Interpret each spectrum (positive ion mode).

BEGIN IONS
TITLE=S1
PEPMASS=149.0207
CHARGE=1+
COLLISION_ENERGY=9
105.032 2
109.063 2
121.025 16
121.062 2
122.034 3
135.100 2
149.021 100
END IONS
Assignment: Neutral losses: CO to 121.025, CO2 to 105.032. Retention time: 7.3 min.

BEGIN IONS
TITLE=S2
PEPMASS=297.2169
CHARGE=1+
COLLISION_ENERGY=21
107.084 39 C8H11+
133.062 38
133.100 20 C10H13+
143.081 30
145.100 20 C11H13+
147.115 23 C11H15+
173.128 17
239.175 30
279.207 26
297.216 100 C19H30NaO+ (precursor)
END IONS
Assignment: Tentative composition C19H30NaO+. Confidence 0.54. Retention time: 7.3 min.

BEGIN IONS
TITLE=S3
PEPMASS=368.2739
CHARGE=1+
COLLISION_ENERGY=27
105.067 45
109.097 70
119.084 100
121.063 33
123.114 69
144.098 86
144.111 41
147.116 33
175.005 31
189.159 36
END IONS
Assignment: By mass alone: 147.116 C11H15+, 119.084 C9H11+. Retention time: 7.3 min.

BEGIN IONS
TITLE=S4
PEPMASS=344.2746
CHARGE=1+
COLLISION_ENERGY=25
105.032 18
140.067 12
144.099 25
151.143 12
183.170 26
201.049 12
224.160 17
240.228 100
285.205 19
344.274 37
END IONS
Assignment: No annotation. Retention time: 7.3 min.

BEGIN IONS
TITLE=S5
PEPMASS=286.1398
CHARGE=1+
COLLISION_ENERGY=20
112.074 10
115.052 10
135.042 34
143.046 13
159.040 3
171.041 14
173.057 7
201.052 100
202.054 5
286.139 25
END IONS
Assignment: The ion is C17H20NO3+. This scan alone may not settle the call. Some main peaks are unassigned, so the spectrum may be mixed. Retention time: 7.3 min.

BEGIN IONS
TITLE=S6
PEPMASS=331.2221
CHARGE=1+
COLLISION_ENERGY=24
109.063 100 C7H9O+
119.082 13
121.061 10
123.077 15
131.083 11
145.097 10
171.111 12
271.201 13
313.208 12
331.220 18
END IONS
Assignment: Ion C21H31O3+, likely [M+H]+ of C21H30O3; structure open. This scan alone may not settle the call. Confidence 0.88. Retention time: 7.3 min.
Ranked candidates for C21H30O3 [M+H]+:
- hydroxyprogesterone, CC(=O)C1(O)CCC2C3CCC4=CC(=O)CCC4(C)C3CCC21C (0.30)
- 16alpha-hydroxyprogesterone, CC(=O)C1C(O)CC2C3CCC4=CC(=O)CCC4(C)C3CCC21C (0.13)
- CC(=O)C1CCC2(O)C3CCC4=CC(=O)CCC4(C)C3CCC12C (0.10)
- 21-hydroxyprogesterone64-85-7, CC12CCC(=O)C=C1CCC1C2CCC2(C)C(C(=O)CO)CCC12 (0.04)
- CC12CCC(=O)C=C1CCC1C2CCC2(C)C1CCC21OC1(C)O (0.04)
- something else (0.39)

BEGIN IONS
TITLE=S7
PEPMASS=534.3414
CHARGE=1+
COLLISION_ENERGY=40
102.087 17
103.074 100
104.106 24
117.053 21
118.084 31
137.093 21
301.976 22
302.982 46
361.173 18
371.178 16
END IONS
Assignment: By mass alone: 117.053 C5H9O3+, 104.106 C5H14NO+. Often a marker: 104.106 (choline); isomers are possible. Retention time: 7.3 min.

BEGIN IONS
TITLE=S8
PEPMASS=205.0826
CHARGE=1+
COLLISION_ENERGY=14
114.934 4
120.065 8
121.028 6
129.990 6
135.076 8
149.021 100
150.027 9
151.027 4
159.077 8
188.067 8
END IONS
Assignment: Neutral losses: C4H8 to 149.021. By mass alone: 120.065 C4H10NO3+. Retention time: 7.4 min.

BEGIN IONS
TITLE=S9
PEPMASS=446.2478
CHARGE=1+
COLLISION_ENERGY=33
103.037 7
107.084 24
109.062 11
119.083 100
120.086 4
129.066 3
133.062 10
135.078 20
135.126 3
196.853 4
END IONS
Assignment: Tentative composition C25H36NO6+. This scan alone may not settle the call. Some main peaks are unassigned, so the spectrum may be mixed. Retention time: 7.4 min.

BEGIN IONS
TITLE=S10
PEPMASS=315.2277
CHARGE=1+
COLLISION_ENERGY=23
109.063 100 C7H9O+
109.102 5
110.066 4
123.079 9 C8H11O+
145.099 4
159.113 3
297.217 6 C21H29O+ (loss of H2O)
315.227 11 C21H31O2+ (precursor)
END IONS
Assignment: Tentatively progesterone, CC(=O)C1CCC2C3CCC4=CC(=O)CCC4(C)C3CCC12C (C21H30O2, [M+H]+). Confidence 0.60. Retention time: 7.4 min.
Ranked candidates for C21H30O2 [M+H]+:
- progesterone, CC(=O)C1CCC2C3CCC4=CC(=O)CCC4(C)C3CCC12C (0.60)
- C=C1CCC(O)CC1=CC=C1CCCC2(C)C(C(C)=O)CCC12 (0.08)
- CC(=O)C1CCC2C1CCC1(C)C2CCC2=CC(=O)CCC21C (0.07)
- CC(C)C12CCC3C(CCC4=CC(=O)CCC43C)C1CCC2=O (0.04)
- something else (0.21)

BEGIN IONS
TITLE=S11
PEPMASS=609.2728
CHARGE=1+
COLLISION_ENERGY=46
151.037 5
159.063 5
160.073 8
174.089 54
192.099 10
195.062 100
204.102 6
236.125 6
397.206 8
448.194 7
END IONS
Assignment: The ion is C33H41N2O9+. Retention time: 7.4 min.

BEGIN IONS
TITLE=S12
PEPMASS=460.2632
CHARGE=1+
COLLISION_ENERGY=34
101.058 4 C5H9O2+
107.083 22
119.084 100 C9H11+
120.087 17
135.079 28 C9H11O+
END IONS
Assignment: The ion is C26H38NO6+. This scan alone may not settle the call. Confidence 0.94. Retention time: 7.4 min.

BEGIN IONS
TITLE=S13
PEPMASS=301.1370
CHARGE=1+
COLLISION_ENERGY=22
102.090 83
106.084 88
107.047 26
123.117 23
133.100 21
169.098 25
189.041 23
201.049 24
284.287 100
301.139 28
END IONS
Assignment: Tentative composition C16H22NaO4+. Another ion of the same compound would help confirm this. Some main peaks are unassigned, so the spectrum may be mixed. Retention time: 7.4 min.

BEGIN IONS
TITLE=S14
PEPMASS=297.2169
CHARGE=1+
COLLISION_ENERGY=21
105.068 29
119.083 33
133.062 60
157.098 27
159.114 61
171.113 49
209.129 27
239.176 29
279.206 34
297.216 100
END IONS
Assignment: Neutral losses: H2O to 279.206. By mass alone: 105.068 C8H9+. Retention time: 7.4 min.

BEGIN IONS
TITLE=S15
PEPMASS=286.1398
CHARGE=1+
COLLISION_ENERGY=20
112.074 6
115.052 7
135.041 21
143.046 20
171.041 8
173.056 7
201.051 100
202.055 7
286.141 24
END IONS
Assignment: The ion is C17H20NO3+. This scan alone may not settle the call. Some main peaks are unassigned, so the spectrum may be mixed. Retention time: 7.5 min.

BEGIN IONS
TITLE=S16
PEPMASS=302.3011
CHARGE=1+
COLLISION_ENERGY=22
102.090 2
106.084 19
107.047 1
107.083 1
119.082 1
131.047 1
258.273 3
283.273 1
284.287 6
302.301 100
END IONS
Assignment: The ion is C18H40NO2+. This scan alone may not settle the call. Retention time: 7.5 min.

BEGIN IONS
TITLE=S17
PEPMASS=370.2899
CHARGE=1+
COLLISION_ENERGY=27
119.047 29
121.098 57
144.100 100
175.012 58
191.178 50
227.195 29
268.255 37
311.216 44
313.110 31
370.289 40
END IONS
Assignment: The ion is C19H41NNaO4+. Another ion of the same compound would help confirm this. Retention time: 7.6 min.

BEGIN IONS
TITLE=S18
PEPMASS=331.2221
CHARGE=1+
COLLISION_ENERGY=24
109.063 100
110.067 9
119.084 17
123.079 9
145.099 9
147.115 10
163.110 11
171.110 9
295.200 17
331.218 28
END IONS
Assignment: The ion is C21H31O3+. This scan alone may not settle the call. Some main peaks are unassigned, so the spectrum may be mixed. Retention time: 7.6 min.

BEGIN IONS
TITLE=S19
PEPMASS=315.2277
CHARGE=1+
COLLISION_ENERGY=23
109.063 100 C7H9O+
109.102 5
110.066 3
123.079 7 C8H11O+
159.115 4
279.206 4
297.217 6
315.228 13 C21H31O2+ (precursor)
END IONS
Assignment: Tentative composition C21H31O2+. Another ion of the same compound would help confirm this. Confidence 0.74. Retention time: 7.6 min.

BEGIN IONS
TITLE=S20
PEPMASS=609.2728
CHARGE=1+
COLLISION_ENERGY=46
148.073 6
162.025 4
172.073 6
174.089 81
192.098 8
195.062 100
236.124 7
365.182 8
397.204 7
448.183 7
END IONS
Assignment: The ion is C33H41N2O9+. This scan alone may not settle the call. Retention time: 7.6 min.

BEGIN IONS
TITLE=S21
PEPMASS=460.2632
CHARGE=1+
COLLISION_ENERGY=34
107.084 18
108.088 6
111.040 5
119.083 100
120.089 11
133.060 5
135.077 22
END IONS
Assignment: The ion is C26H38NO6+. This scan alone may not settle the call. Some main peaks are unassigned, so the spectrum may be mixed. Retention time: 7.6 min.

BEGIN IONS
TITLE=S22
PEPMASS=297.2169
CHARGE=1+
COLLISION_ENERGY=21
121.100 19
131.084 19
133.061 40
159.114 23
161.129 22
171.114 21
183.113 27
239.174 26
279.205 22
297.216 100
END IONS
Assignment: Neutral losses: H2O to 279.205. By mass alone: 131.084 C10H11+, 121.100 C9H13+. Retention time: 7.6 min.

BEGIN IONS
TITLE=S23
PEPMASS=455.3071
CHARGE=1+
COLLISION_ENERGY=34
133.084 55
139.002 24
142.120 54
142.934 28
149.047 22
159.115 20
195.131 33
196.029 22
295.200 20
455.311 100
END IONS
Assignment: By mass alone: 159.115 C12H15+. Retention time: 7.6 min.

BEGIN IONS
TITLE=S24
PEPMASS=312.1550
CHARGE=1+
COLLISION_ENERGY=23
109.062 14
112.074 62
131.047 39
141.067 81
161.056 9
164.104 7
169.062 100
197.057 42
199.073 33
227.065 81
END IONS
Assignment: Tentative composition C19H22NO3+. This scan alone may not settle the call. Some main peaks are unassigned, so the spectrum may be mixed. Retention time: 7.6 min.

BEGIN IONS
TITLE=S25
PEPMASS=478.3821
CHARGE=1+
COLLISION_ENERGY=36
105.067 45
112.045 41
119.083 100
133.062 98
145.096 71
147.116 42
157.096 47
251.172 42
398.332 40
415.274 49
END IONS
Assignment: By mass alone: 147.116 C11H15+. Retention time: 7.6 min.

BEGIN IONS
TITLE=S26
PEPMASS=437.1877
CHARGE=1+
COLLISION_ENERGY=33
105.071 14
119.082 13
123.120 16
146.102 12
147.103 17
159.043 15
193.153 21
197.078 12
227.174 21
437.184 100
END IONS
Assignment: No annotation. Retention time: 7.6 min.

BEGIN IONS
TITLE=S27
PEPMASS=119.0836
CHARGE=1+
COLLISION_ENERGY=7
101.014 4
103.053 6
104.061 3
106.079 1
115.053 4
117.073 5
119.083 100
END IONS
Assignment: By mass alone: 103.053 C8H7+. Retention time: 7.6 min.

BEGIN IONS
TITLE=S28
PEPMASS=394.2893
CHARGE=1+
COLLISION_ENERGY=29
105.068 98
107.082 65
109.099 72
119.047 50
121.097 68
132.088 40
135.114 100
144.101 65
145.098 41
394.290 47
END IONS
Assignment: Unassigned. Retention time: 7.7 min.

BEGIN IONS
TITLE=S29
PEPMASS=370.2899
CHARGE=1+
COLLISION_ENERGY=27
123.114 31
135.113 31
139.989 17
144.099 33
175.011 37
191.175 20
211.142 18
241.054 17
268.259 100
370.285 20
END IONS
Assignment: The ion is C19H41NNaO4+. Another ion of the same compound would help confirm this. Retention time: 7.7 min.

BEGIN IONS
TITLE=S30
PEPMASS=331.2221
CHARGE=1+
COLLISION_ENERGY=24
109.063 100 C7H9O+
110.066 11
123.079 18 C8H11O+
145.100 12 C11H13+
163.108 9
173.130 12
197.130 11
271.201 12
313.209 14
331.219 20
END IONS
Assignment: [M+H]+ of C21H30O3; probably hydroxyprogesterone, CC(=O)C1(O)CCC2C3CCC4=CC(=O)CCC4(C)C3CCC21C or a near isomer. This scan alone may not settle the call. Confidence 0.75. Retention time: 7.7 min.
Ranked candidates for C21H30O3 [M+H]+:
- hydroxyprogesterone, CC(=O)C1(O)CCC2C3CCC4=CC(=O)CCC4(C)C3CCC21C (0.40)
- 16alpha-hydroxyprogesterone, CC(=O)C1C(O)CC2C3CCC4=CC(=O)CCC4(C)C3CCC21C (0.16)
- 21-hydroxyprogesterone64-85-7, CC12CCC(=O)C=C1CCC1C2CCC2(C)C(C(=O)CO)CCC12 (0.12)
- CC(=O)C1(O)CCC2C3CCC4=CC(=O)CC(C)C4C3CCC21C (0.05)
- CC12CCC(=O)C=C1CCC1C2CCC2(C)C1CCC21OC1(C)O (0.04)
- something else (0.23)

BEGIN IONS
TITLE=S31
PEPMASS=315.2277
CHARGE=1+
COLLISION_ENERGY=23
109.063 100 C7H9O+
109.099 4
110.067 4
123.079 11 C8H11O+
133.099 3
145.096 4
147.113 3
173.130 5
297.218 4
315.226 14 C21H31O2+ (precursor)
END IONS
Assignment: Tentatively progesterone, CC(=O)C1CCC2C3CCC4=CC(=O)CCC4(C)C3CCC12C (C21H30O2, [M+H]+). Confidence 0.60. Retention time: 7.7 min.
Ranked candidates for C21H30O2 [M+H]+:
- progesterone, CC(=O)C1CCC2C3CCC4=CC(=O)CCC4(C)C3CCC12C (0.60)
- C=C1CCC(O)CC1=CC=C1CCCC2(C)C(C(C)=O)CCC12 (0.08)
- CC(=O)C1CCC2C1CCC1(C)C2CCC2=CC(=O)CCC21C (0.07)
- CC(C)C12CCC3C(CCC4=CC(=O)CCC43C)C1CCC2=O (0.04)
- something else (0.21)

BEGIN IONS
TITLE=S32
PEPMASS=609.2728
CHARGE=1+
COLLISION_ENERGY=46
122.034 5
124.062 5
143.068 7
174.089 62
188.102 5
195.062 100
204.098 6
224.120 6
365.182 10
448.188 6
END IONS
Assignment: The ion is C33H41N2O9+. This scan alone may not settle the call. Retention time: 7.7 min.

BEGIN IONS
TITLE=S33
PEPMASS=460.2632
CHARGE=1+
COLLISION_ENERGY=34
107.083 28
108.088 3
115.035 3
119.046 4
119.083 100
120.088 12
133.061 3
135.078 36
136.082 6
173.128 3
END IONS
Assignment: Tentative composition C26H38NO6+. This scan alone may not settle the call. Some main peaks are unassigned, so the spectrum may be mixed. Retention time: 7.7 min.

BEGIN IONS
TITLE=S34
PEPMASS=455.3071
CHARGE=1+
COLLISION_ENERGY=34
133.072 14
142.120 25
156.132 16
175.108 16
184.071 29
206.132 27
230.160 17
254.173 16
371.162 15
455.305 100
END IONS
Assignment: Unassigned. Retention time: 7.8 min.

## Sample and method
Species: Homo sapiens
Mass spectrometer: Agilent 6550 QTOF
Material: follicular fluid
Clinical group: unexplained infertility
Method: RPLC positive mode
Sample: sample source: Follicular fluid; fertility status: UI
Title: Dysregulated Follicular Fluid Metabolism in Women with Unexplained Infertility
